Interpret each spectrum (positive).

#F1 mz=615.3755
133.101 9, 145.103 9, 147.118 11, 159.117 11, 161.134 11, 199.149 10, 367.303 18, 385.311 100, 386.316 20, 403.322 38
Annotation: Tentative composition C32H55O11+. Estimated probability 0.64. RT = 208 s.
Annotated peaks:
  133.101 C10H13+
  147.118 C11H15+
  159.117 C12H15+
  199.149 C15H19+
  385.311 C26H41O2+
  403.322 C26H43O3+

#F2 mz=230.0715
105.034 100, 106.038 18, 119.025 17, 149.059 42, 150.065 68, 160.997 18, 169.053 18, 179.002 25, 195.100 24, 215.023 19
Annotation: No formula scored well. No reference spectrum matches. RT = 188 s

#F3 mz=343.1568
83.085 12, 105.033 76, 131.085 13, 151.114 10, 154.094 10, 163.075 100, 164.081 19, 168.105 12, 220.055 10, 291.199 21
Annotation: [M+H]+ of C20H22O5; a weak lead is Di(propylene glycol) dibenzoate, CC(COCC(C)OC(=O)c1ccccc1)OC(=O)c1ccccc1 or something close to it. Estimated probability 0.65. RT = 227 s.
Ranked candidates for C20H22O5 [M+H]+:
  Di(propylene glycol) dibenzoate, CC(COCC(C)OC(=O)c1ccccc1)OC(=O)c1ccccc1 0.43
  2-(2-benzoyloxypropoxy)propyl benzoate, CC(COC(=O)c1ccccc1)OCC(C)OC(=O)c1ccccc1 0.07
  3-(3-benzoyloxypropoxy)propyl benzoate, O=C(OCCCOCCCOC(=O)c1ccccc1)c1ccccc1 0.06
  3-(2-benzoyloxypropoxy)propyl benzoate, CC(COCCCOC(=O)c1ccccc1)OC(=O)c1ccccc1 0.03
  none of these 0.41
Annotated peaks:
  83.085 C6H11+
  105.033 C7H5O+
  131.085 C10H11+
  163.075 C10H11O2+

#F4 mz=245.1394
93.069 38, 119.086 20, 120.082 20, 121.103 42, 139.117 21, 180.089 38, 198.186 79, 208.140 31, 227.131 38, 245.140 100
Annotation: By mass alone: 120.082 C8H10N+. Often a marker: 120.082 (phenylalanine immonium); isomers are possible. No formula scored well. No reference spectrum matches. RT = 181 s

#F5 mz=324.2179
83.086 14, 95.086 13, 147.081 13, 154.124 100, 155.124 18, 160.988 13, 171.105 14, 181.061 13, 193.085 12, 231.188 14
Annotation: Tentative composition C18H30NO4+. Estimated probability 0.59. RT = 225 s.
Annotated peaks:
  83.086 C6H11+
  95.086 C7H11+
  147.081 C10H11O+
  154.124 C9H16NO+
  171.105 C12H13N+•

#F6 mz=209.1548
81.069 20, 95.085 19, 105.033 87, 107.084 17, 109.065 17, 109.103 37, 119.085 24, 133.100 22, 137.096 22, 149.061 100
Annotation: By mass alone: 119.085 C9H11+, 95.085 C7H11+, 81.069 C6H9+. No formula scored well. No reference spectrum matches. RT = 193 s

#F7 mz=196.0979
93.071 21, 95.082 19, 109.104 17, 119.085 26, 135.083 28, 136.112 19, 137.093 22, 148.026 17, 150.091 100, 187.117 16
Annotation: Ion formula C10H14NO3+; adduct and structure open. Some main peaks are unassigned, so the spectrum may be mixed. RT = 182 s

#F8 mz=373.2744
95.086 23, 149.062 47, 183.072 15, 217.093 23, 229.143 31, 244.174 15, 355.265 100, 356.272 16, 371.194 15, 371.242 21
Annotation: Tentative composition C24H37O3+. Some main peaks are unassigned, so the spectrum may be mixed. RT = 228 s

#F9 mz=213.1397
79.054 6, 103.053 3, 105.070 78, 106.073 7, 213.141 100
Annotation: By mass alone: 105.070 C8H9+, 79.054 C6H7+. No formula scored well. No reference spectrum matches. RT = 166 s

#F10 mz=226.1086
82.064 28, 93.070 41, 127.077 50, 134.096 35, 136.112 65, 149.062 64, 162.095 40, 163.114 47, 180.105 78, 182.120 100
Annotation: Tentative composition C11H16NO4+. RT = 194 s

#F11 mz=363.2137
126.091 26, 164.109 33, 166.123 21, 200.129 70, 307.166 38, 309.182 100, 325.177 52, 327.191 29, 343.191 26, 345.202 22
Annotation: Ion C16H31N2O7+, likely [M+H]+ of C16H30N2O7; structure open. Estimated probability 0.81. RT = 154 s.
Annotated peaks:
  126.091 C7H12NO+
  166.123 C10H16NO+
  200.129 C10H18NO3+
  309.182 C16H25N2O4+ (loss of 3 H2O)
  327.191 C16H27N2O5+ (loss of 2 H2O)
  345.202 C16H29N2O6+ (loss of H2O)

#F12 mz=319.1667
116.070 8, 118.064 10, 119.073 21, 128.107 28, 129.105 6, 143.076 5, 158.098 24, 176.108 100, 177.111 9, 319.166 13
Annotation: Tentative composition C17H23N2O4+. Estimated probability 0.74. RT = 166 s.
Annotated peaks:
  116.070 C5H10NO2+
  118.064 C8H8N+
  119.073 C8H9N+•
  128.107 C7H14NO+
  176.108 C11H14NO+
  319.166 precursor

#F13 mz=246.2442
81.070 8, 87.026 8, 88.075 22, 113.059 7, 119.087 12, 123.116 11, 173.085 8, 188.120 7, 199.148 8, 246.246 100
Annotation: By mass alone: 88.075 C4H10NO+. No formula scored well. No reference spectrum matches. RT = 202 s

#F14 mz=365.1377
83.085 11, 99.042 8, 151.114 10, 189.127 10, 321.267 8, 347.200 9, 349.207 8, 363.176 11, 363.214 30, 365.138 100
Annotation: By mass alone: 83.085 C6H11+. No formula scored well. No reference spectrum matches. RT = 199 s

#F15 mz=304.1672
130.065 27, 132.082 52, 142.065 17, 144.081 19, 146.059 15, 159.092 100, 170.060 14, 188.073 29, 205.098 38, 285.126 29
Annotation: [M+H]+ of C16H21N3O3; a weak lead is tryptophylvaline, CC(C)C(NC(=O)C(N)Cc1c[nH]c2ccccc12)C(=O)O or something close to it. Estimated probability 0.54. RT = 164 s.
Ranked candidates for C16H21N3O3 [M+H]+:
  tryptophylvaline, CC(C)C(NC(=O)C(N)Cc1c[nH]c2ccccc12)C(=O)O 0.54
  Val-trp, CC(C)C(N)C(=O)NC(Cc1c[nH]c2ccccc12)C(=O)O 0.11
  none of these 0.35
Annotated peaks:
  130.065 C9H8N+
  132.082 C9H10N+
  142.065 C10H8N+
  144.081 C10H10N+
  159.092 C10H11N2+
  170.060 C11H8NO+
  205.098 C11H13N2O2+ (loss of C5H9NO)

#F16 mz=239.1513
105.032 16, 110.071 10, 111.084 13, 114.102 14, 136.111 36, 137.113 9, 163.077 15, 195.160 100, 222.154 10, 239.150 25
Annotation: Ion formula C11H19N4O2+; adduct and structure open. This scan alone may not settle the call. Estimated probability 0.96. RT = 169 s.
Annotated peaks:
  105.032 C5H3N3+•
  110.071 C5H8N3+
  114.102 C5H12N3+
  195.160 C10H19N4+ (loss of CO2)
  239.150 precursor

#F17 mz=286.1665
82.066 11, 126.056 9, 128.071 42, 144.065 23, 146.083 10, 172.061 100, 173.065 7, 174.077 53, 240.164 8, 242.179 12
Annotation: Tentative composition C14H24NO5+. Estimated probability 0.83. RT = 169 s.
Annotated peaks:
  82.066 C5H8N+
  128.071 C6H10NO2+
  144.065 C6H10NO3+
  172.061 C7H10NO4+
  174.077 C7H12NO4+

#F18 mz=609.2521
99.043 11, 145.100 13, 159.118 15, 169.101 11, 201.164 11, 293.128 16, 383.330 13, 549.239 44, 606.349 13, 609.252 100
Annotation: By mass alone: 159.118 C12H15+. No formula scored well. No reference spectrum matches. RT = 238 s

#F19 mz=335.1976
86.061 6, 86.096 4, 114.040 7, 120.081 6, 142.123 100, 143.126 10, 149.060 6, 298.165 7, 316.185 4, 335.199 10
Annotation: Ion C18H27N2O4+, likely [M+H]+ of C18H26N2O4; structure open. Estimated probability 0.84. RT = 170 s.
Annotated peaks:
  86.061 C4H8NO+
  120.081 C8H10N+
  142.123 C8H16NO+
  149.060 C9H9O2+
  335.199 precursor

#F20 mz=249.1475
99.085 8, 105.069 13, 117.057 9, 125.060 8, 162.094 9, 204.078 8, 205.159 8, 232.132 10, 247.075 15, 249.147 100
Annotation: Tentative composition C13H22NaO3+. RT = 192 s

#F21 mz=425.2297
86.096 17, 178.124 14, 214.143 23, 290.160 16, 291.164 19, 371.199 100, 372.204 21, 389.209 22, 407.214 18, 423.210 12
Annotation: Ion C21H33N2O7+, likely [M+H]+ of C21H32N2O7; structure open. Estimated probability 0.86. RT = 170 s.
Annotated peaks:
  86.096 C5H12N+
  214.143 C11H20NO3+
  290.160 C13H24NO6+
  371.199 C21H27N2O4+ (loss of 3 H2O)
  389.209 C21H29N2O5+ (loss of 2 H2O)

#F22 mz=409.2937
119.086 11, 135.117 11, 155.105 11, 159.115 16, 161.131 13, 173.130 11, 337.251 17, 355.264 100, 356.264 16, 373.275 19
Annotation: Ion formula C24H41O5+; adduct and structure open. Class: Steroids and steroid derivatives. This scan alone may not settle the call. Estimated probability 0.97. RT = 227 s.
Ranked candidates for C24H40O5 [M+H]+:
  Muricholic acid, CC(CCC(=O)O)C1CCC2C3C(O)C(O)C4CC(O)CCC4(C)C3CCC12C 0.09
  1,3,12-Trihydroxycholan-24-oic acid, CC(CCC(=O)O)C1CCC2C3CCC4CC(O)CC(O)C4(C)C3CC(O)C12C 0.05
  cholic acid, CC(CCC(=O)O)C1CCC2C3C(O)CC4CC(O)CCC4(C)C3CC(O)C12C 0.04
  none of these 0.82
Annotated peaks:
  119.086 C9H11+
  135.117 C10H15+
  355.264 C24H35O2+ (loss of 3 H2O)
  373.275 C24H37O3+ (loss of 2 H2O)

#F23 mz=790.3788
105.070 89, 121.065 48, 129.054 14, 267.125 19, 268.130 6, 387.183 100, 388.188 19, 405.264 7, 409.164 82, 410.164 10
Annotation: By mass alone: 121.065 C8H9O+, 105.070 C8H9+. No formula scored well. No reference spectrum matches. RT = 241 s

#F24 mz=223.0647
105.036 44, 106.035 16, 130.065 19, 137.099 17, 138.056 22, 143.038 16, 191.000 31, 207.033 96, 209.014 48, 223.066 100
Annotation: By mass alone: 130.065 C9H8N+. Often a marker: 130.065 (indole methylene); isomers are possible. No formula scored well. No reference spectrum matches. RT = 227 s

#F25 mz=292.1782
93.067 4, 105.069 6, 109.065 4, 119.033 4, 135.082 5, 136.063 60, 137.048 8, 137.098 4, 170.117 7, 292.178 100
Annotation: No formula scored well. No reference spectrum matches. RT = 181 s

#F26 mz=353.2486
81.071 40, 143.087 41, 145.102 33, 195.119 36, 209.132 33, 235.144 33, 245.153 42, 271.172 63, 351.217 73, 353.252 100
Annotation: By mass alone: 145.102 C11H13+. No formula scored well. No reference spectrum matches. RT = 219 s

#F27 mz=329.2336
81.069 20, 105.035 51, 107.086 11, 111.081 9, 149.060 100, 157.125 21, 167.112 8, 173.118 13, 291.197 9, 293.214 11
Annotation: Tentative composition C18H33O5+. Estimated probability 0.66. RT = 225 s.
Ranked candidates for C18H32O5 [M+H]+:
  CCCCCC1CCCCCC(O)CC(O)C(O)C=CC(=O)O1 0.19
  none of these 0.81
Annotated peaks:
  107.086 C8H11+
  111.081 C7H11O+
  149.060 C9H9O2+
  173.118 C9H17O3+

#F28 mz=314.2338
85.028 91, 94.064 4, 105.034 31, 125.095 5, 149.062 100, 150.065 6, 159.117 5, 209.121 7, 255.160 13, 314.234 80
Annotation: Ion formula C17H32NO4+; adduct and structure open. This scan alone may not settle the call. Estimated probability 0.94. RT = 205 s.
Annotated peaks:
  85.028 C4H5O2+
  94.064 C6H8N+
  105.034 C7H5O+
  159.117 C12H15+
  255.160 C14H23O4+ (loss of C3H9N)
  314.234 precursor

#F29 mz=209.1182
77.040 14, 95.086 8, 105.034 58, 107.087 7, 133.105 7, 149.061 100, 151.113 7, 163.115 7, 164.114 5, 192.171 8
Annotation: Ion C12H17O3+, likely [M+H]+ of C12H16O3; structure open. Estimated probability 0.84. RT = 196 s.
Ranked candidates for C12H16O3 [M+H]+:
  2-propan-2-yloxyethyl benzoate, CC(C)OCCOC(=O)c1ccccc1 0.33
  2-propoxyethyl benzoate, CCCOCCOC(=O)c1ccccc1 0.17
  none of these 0.50
Annotated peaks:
  95.086 C7H11+
  105.034 C7H5O+
  107.087 C8H11+
  149.061 C9H9O2+ (loss of C3H8O)
  151.113 C10H15O+ (loss of C2H2O2)

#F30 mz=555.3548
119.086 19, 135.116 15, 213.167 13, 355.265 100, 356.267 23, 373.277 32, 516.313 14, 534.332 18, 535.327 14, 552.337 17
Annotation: By mass alone: 119.086 C9H11+. No formula scored well. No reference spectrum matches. RT = 230 s

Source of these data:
Organism: Homo sapiens
MS platform: maXis
Sample metadata: extract: 90% ethanol; treatment: antibiotic use: <1 month; cesarean delivery: No; material: stool; clinical group: rotavirus vaccine non-responder
Dataset: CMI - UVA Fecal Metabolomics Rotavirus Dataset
Keywords: CMI, GNPS, Fecal, Metabolomics
